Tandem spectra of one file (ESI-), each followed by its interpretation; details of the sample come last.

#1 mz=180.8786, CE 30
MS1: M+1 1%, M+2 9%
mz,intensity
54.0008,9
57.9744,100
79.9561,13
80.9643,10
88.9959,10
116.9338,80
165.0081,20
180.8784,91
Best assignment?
Reads as inorganic or metal-containing ion. (p = 0.80). Retention 929 s.

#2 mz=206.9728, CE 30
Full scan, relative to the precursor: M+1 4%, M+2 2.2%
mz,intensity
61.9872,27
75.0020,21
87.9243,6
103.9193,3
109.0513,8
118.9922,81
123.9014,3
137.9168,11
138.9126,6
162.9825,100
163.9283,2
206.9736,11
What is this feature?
Mass differences fit CO2 to 162.9825. Formula: undetermined. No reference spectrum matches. Retention 935 s.

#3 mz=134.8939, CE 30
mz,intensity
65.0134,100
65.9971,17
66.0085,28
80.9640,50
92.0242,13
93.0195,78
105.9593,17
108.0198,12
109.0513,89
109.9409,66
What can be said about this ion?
Formula: undetermined. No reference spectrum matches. Retention 931 s.

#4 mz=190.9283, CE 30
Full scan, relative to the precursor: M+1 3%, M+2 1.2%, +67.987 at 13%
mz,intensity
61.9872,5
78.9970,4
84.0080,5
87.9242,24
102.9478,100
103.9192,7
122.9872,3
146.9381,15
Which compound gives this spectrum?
Reads as inorganic or metal-containing ion. (p = 0.80). Retention 942 s.

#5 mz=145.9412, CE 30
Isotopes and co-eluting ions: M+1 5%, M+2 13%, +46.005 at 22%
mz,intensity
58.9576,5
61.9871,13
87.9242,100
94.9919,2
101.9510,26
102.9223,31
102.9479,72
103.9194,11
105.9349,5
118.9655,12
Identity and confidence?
Reads as inorganic or metal-containing ion. (p = 0.80). Retention 941 s.

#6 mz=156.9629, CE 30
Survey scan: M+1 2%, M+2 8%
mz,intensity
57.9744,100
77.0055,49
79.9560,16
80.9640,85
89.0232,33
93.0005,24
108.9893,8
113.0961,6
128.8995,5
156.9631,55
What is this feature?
Reads as inorganic or metal-containing ion. (p = 0.80). Retention 930 s.

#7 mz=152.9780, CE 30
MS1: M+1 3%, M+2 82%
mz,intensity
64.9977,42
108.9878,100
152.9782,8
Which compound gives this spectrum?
Reads as inorganic or metal-containing ion. (p = 0.80). Retention 935 s.

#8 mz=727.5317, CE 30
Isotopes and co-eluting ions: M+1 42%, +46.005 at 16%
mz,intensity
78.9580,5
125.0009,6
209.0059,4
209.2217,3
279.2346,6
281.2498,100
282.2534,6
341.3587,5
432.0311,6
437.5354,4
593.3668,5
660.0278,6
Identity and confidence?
Ion formula probably C41H76O8P-. This scan alone may not settle the call. Retention 929 s.

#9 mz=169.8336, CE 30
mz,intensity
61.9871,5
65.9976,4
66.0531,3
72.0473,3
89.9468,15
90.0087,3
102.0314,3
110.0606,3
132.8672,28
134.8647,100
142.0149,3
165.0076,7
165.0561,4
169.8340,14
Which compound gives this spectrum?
Reads as inorganic or metal-containing ion. (p = 0.80). Retention 928 s.

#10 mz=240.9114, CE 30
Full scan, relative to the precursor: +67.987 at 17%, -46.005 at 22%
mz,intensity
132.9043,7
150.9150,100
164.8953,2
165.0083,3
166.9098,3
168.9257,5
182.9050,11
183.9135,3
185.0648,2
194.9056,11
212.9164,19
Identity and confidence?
Reads as inorganic or metal-containing ion. (p = 0.80). Retention 938 s.

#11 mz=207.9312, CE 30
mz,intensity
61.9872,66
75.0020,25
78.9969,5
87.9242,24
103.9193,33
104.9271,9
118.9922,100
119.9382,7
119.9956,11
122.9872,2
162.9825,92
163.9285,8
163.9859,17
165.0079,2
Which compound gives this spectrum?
Reads as inorganic or metal-containing ion. (p = 0.80) The spectrum may be mixed. Retention 943 s.

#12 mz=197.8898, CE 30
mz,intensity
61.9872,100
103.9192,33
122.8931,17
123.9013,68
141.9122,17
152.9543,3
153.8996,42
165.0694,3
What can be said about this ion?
Reads as inorganic or metal-containing ion. (p = 0.80). Retention 943 s.

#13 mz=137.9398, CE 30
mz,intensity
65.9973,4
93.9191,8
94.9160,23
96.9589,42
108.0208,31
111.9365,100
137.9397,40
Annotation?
Reads as inorganic or metal-containing ion. (p = 0.80) The spectrum may be mixed. Retention 930 s.

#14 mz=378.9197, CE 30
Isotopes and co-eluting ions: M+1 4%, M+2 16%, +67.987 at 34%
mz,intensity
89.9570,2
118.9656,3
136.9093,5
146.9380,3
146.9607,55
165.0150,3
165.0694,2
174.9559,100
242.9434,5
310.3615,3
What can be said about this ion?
Reads as inorganic or metal-containing ion. This scan alone may not settle the call. (p = 0.78). Retention 938 s.

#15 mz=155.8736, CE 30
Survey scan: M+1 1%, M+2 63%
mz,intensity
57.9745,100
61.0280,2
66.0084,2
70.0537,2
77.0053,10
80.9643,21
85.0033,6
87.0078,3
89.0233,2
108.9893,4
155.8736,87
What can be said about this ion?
Reads as inorganic or metal-containing ion. This scan alone may not settle the call. (p = 0.73). Retention 930 s.

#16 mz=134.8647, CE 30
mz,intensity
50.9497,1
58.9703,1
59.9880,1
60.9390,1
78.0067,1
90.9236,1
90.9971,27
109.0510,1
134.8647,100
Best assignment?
Reads as inorganic or metal-containing ion. This scan alone may not settle the call. (p = 0.70). Retention 937 s.

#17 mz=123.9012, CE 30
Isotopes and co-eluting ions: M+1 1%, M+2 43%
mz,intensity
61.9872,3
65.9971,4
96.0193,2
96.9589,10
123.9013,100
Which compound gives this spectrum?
Reads as inorganic or metal-containing ion. This scan alone may not settle the call. (p = 0.78). Retention 930 s.

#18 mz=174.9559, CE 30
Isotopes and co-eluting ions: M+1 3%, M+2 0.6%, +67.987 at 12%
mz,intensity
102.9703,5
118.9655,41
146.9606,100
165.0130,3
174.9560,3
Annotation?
Reads as inorganic or metal-containing ion. (p = 0.80). Retention 941 s.

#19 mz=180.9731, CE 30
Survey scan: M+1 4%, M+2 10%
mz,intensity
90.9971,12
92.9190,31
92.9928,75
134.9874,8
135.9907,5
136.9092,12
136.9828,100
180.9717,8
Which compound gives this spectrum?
Reads as inorganic or metal-containing ion. (p = 0.80). Retention 942 s.

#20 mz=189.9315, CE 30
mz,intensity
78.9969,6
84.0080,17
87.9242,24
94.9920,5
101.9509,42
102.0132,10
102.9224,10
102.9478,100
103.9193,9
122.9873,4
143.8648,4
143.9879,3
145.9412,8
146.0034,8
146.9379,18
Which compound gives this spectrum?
Reads as inorganic or metal-containing ion. (p = 0.80) The spectrum may be mixed. Retention 941 s.

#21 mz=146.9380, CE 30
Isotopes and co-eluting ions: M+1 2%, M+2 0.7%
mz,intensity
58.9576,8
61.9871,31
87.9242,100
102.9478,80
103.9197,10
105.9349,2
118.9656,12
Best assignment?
Reads as inorganic or metal-containing ion. (p = 0.80). Retention 942 s.

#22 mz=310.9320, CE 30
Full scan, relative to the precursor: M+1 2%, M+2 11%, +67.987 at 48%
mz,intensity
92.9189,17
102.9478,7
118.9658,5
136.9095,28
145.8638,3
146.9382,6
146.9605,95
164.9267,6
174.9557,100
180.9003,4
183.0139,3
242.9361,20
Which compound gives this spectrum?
Reads as inorganic or metal-containing ion. (p = 0.80). Retention 940 s.

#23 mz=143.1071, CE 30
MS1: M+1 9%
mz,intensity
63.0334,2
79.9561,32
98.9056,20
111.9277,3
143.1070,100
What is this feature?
Reads as inorganic or metal-containing ion. This scan alone may not settle the call. (p = 0.78). Retention 936 s.

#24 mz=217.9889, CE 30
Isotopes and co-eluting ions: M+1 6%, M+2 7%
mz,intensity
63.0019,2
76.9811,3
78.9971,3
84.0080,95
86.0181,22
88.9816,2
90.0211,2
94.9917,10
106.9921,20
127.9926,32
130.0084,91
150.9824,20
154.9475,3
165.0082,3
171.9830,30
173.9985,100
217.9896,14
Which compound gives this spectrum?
Mass differences fit CO2 to 173.9985, CH2O2 to 171.9830. Formula: undetermined. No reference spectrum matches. Retention 940 s.

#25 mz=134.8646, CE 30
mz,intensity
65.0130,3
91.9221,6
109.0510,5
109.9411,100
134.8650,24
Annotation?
Reads as inorganic or metal-containing ion. (p = 0.65) The spectrum may be mixed. Retention 930 s.

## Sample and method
Organism or sample type: Homo sapiens
Acquired on: Thermo Q Exactive Orbitrap
Sample: method: negative mode, reversed phase; strain: T24 bladder cancer cell line; time: 24 h; material: cultured cells; treatment: normoxia (control); chromatography: Reversed phase; Acquity UPLC HSS T3 (150 x 2.1mm,1.8um)
Title: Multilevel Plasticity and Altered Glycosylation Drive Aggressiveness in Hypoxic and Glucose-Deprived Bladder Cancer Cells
